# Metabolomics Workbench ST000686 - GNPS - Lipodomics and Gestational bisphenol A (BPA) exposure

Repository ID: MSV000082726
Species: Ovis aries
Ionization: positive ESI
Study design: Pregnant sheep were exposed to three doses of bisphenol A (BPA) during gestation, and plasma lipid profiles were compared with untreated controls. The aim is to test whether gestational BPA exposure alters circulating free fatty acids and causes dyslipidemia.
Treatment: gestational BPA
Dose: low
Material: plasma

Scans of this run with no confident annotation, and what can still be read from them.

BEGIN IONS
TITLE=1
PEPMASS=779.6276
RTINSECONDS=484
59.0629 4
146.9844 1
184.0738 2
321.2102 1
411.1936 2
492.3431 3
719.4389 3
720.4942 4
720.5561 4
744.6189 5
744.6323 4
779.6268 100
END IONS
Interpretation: Best ion formula, uncertain: C42H88N2O8P+.

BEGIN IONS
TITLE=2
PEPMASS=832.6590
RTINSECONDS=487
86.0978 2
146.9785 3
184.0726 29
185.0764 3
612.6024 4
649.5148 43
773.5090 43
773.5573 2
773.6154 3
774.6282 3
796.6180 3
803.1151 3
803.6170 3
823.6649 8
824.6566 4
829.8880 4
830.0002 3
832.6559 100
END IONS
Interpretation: Best ion formula, uncertain: C48H92NNaO6P+. This ion alone may not settle the call. (p = 0.58).
Peak assignments: m/z 612.6024 C40H79NNaO+; m/z 832.6559 C48H92NNaO6P+ precursor

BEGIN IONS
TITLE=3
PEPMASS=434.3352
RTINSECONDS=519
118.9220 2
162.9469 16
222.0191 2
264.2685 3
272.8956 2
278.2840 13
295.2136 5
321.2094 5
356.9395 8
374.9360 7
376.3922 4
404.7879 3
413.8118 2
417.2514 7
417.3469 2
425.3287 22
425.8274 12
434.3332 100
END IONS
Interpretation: No confident formula. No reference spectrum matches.

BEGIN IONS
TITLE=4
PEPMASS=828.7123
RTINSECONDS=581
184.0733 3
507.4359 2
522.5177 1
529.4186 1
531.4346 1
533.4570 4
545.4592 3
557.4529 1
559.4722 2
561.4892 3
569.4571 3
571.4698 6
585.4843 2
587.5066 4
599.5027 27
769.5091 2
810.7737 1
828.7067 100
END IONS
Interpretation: Best ion formula, uncertain: C52H94NO6+.
Peak assignments: m/z 533.4570 C34H61O4+; m/z 545.4592 C35H61O4+; m/z 557.4529 C36H61O4+; m/z 559.4722 C36H63O4+; m/z 561.4892 C36H65O4+; m/z 569.4571 C37H61O4+; m/z 571.4698 C37H63O4+; m/z 585.4843 C38H65O4+; m/z 587.5066 C38H67O4+; m/z 599.5027 C39H67O4+; m/z 828.7067 C52H94NO6+ precursor

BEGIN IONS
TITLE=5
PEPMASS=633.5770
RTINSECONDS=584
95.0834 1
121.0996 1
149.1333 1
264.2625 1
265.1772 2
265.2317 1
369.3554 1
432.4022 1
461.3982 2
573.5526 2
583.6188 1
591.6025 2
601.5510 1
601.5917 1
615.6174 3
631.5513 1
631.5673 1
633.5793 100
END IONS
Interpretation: Mass differences fit CH4O to 601.5510, C2H4O2 to 573.5526. Low-mass fragments fit 149.1333 C11H17+. No confident formula. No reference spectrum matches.

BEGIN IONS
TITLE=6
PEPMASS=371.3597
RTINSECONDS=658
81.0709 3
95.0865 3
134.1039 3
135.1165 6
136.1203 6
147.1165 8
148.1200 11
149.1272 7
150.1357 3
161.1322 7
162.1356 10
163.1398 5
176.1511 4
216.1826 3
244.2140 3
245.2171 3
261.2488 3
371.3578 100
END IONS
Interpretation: Low-mass fragments fit 161.1322 C12H17+, 149.1272 C6H17N2O2+, 147.1165 C11H15+, 135.1165 C10H15+, 95.0865 C7H11+, 81.0709 C6H9+. No confident formula. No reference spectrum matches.

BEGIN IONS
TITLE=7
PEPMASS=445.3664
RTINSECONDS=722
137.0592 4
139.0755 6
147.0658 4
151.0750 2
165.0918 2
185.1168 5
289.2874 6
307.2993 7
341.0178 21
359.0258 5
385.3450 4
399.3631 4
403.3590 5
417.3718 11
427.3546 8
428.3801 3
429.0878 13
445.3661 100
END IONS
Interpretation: Reads as siloxane background ion. (p = 0.95)

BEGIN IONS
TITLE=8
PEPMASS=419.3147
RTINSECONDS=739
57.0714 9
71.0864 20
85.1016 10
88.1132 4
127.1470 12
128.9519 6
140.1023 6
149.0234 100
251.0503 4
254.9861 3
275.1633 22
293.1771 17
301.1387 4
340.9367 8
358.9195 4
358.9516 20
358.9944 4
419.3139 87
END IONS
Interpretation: Formula candidates: C26H43O4+ (score 0.62, explains 42%). If right, neutral C26H42O4, [M+H]+. Under C26H43O4+: assigned ions: 275.1633 C17H23O3+, 149.0234 C8H5O3+, 127.1470 C9H19+, 85.1016 C6H13+, 71.0864 C5H11+. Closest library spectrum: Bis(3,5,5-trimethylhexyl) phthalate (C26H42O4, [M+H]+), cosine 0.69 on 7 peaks; too weak to name it.
